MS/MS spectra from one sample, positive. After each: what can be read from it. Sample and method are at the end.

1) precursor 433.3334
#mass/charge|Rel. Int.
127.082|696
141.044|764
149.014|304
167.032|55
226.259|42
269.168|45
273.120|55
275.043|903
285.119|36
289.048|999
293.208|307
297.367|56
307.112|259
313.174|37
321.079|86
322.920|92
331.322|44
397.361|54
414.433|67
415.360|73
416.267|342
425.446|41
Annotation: Ion formula C27H45O4+; adduct and structure open. A better scan would help confirm this. Some main peaks are unassigned, so the spectrum may be mixed. Retention time: 899 s.

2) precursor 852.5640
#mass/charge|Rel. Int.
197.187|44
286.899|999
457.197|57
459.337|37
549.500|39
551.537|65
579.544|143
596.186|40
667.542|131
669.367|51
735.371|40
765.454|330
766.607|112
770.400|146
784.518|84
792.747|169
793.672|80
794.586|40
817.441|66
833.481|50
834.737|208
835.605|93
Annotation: Tentative composition C43H83NO13P+. This ion alone may not settle the call. Some main peaks are unassigned, so the spectrum may be mixed. Retention time: 899 s.

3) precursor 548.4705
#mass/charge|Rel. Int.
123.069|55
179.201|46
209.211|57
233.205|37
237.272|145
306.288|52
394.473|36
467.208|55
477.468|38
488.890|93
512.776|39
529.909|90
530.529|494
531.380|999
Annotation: Tentative composition C34H62NO4+. A better scan would help confirm this. Some main peaks are unassigned, so the spectrum may be mixed. Retention time: 926 s.

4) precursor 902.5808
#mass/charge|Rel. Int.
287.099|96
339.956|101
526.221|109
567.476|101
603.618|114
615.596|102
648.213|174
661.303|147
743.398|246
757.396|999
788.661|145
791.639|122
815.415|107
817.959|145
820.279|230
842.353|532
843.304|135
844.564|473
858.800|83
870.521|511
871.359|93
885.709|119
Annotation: Tentative composition C47H85NO13P+. A better scan would help confirm this. Some main peaks are unassigned, so the spectrum may be mixed. Retention time: 928 s.

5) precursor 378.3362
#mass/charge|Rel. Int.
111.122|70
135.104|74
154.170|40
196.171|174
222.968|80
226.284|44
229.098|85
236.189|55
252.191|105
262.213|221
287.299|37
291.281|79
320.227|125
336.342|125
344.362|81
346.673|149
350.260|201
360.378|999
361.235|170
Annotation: Ion formula C22H45NNaO2+; adduct and structure open. This ion alone may not settle the call. Some main peaks are unassigned, so the spectrum may be mixed. Retention time: 898 s.

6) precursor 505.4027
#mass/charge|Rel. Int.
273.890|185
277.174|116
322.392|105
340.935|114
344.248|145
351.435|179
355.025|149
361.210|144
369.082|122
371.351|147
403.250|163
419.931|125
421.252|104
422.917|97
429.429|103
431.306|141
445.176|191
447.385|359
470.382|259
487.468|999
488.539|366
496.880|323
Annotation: Tentative composition C30H53N2O4+. A better scan would help confirm this. Some main peaks are unassigned, so the spectrum may be mixed. Retention time: 896 s.

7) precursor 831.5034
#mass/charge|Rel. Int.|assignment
282.987|999|
549.438|234|C30H61O8+
571.513|293|C38H67O3+
589.508|52|C34H69O7+
813.335|31|
Annotation: Tentatively the lipid PI 32:1 (C41H77O13P, [M+Na]+). A better scan would help confirm this. Confidence 0.65. Retention time: 897 s.

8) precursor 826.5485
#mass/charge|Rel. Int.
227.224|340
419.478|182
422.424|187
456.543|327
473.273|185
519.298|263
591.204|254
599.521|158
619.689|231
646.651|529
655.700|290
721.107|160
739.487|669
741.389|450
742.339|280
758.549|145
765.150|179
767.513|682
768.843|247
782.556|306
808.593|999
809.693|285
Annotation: Tentative composition C41H81NO13P+. This ion alone may not settle the call. Retention time: 892 s.

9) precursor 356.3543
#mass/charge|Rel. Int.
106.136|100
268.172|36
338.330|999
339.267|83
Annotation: Ion formula C22H46NO2+; adduct and structure open. Some main peaks are unassigned, so the spectrum may be mixed. Retention time: 922 s.

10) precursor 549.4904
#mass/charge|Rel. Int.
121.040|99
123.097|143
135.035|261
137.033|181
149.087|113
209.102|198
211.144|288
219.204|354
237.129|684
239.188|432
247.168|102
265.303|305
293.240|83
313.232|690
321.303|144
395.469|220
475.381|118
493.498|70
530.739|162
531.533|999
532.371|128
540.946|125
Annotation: Ion formula C35H65O4+; adduct and structure open. A better scan would help confirm this. Some main peaks are unassigned, so the spectrum may be mixed. Retention time: 905 s.

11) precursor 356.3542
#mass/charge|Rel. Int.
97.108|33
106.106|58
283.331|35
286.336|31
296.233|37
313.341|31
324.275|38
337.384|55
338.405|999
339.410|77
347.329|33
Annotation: Ion formula C22H46NO2+; adduct and structure open. Some main peaks are unassigned, so the spectrum may be mixed. Retention time: 891 s.

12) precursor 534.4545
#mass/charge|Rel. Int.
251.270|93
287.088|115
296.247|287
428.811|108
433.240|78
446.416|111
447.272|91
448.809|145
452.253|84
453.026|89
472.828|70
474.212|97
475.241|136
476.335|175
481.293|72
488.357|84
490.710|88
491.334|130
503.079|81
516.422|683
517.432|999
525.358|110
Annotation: Tentative composition C33H60NO4+. Some main peaks are unassigned, so the spectrum may be mixed. Retention time: 915 s.

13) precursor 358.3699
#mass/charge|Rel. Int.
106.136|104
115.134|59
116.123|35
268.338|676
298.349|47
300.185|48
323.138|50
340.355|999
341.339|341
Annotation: Ion formula C22H48NO2+; adduct and structure open. Retention time: 893 s.

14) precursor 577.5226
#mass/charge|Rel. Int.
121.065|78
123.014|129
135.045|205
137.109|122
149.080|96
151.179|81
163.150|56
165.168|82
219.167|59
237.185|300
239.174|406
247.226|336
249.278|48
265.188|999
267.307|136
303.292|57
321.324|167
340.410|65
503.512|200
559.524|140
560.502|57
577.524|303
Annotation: Ion formula C37H69O4+; adduct and structure open. A better scan would help confirm this. Some main peaks are unassigned, so the spectrum may be mixed. Retention time: 929 s.

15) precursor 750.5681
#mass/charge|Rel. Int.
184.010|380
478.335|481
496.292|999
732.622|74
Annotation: Tentative composition C40H81NO9P+. A better scan would help confirm this. Some main peaks are unassigned, so the spectrum may be mixed. Retention time: 923 s.

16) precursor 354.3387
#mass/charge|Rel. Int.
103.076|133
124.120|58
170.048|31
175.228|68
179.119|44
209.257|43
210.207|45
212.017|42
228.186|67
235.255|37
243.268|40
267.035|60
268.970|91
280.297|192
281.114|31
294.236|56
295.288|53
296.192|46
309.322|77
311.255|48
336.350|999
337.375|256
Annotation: Tentative composition C22H44NO2+. Some main peaks are unassigned, so the spectrum may be mixed. Retention time: 897 s.

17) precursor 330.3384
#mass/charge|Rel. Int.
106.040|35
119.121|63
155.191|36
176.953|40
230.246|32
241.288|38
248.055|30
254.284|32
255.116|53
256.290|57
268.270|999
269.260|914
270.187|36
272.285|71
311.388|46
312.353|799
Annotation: Ion formula C20H44NO2+; adduct and structure open. A better scan would help confirm this. Some main peaks are unassigned, so the spectrum may be mixed. Retention time: 891 s.

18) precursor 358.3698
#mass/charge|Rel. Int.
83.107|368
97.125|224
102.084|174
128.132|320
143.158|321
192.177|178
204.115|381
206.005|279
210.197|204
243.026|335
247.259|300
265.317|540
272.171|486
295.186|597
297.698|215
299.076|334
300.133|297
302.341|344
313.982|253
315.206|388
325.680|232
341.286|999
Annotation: Tentative composition C22H48NO2+. Retention time: 934 s.

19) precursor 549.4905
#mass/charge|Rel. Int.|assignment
121.151|91|
123.139|104|
135.058|119|
137.167|58|
149.118|65|C7H17O3+
151.109|35|
211.253|60|
219.215|176|
237.185|560|C15H25O2+
265.317|124|
293.219|44|
313.311|999|C20H41O2+
475.538|98|
491.233|39|
493.449|33|
513.748|36|
531.633|254|
532.569|98|
540.812|66|
Annotation: Tentative composition C35H65O4+. Confidence 0.82. Retention time: 935 s.

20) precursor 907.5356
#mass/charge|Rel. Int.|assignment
283.027|235|
625.503|116|
647.549|999|C37H75O8+
665.513|32|
Annotation: Probably PI 38:5, C47H81O13P, as [M+Na]+. Confidence 0.81. Retention time: 919 s.

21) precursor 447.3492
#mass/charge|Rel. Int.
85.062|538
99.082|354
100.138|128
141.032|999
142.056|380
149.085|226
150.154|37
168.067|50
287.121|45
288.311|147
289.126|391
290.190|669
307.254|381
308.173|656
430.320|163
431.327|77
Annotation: Tentative composition C28H47O4+. A better scan would help confirm this. Some main peaks are unassigned, so the spectrum may be mixed. Retention time: 918 s.

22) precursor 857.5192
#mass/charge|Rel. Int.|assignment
282.947|999|C4H5NaO11P+
575.539|354|C36H72NaO3+
597.455|477|
598.540|37|
615.545|59|
671.524|38|
672.602|41|
769.461|32|
Annotation: Likely formula C43H79O13P ([M+Na]+, ion C43H79NaO13P+). A better scan would help confirm this. Confidence 0.79. Retention time: 900 s.

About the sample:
Organism or sample type: Homo sapiens
Mass spectrometer: LTQ Orbitrap Velos
This injection: material: cells; treatment: viral protein NSP8 plasmid; time: 48 h; strain: HEK293T
Study: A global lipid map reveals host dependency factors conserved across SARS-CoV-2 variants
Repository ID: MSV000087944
